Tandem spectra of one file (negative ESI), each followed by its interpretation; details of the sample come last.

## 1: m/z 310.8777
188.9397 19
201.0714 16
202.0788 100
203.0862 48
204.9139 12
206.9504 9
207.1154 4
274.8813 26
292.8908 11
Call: Likely inorganic or metal-containing ion. A better scan would help confirm this. Estimated probability 0.78. The spectrum may be mixed. Retention 481 s. Energy setting: 30.

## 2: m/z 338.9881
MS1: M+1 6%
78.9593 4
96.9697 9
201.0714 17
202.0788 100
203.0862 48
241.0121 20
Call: Ion formula probably C6H13O12P2-. Some main peaks are unassigned, so the spectrum may be mixed. Retention 481 s. Energy setting: 30.

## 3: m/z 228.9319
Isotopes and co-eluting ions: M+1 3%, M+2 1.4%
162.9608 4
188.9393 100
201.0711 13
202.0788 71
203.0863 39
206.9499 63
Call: Likely inorganic or metal-containing ion. A better scan would help confirm this. Estimated probability 0.78. Retention 481 s. Energy setting: 30.

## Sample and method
Mass spectrometer: Thermo Orbitrap Exploris 120
Preparation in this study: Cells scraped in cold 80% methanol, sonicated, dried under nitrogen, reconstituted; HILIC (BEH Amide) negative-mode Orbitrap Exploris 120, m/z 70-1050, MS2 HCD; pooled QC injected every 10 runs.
Study design: Untargeted metabolomics of wild-type and CRISPR TIGAR-knockout HT-29 Cl.16E goblet-like colon cells grown in bicarbonate-free DMEM with dialyzed serum. The design compares knockout with wild type, three biological replicates each, to see effects on the pentose phosphate pathway.
Run type: pooled QC
Run details: chromatography: HILIC; ACQUITY UPLC BEH Amide (150 x 2.1 mm, 1.7 μm); material: Tumor cells
Title: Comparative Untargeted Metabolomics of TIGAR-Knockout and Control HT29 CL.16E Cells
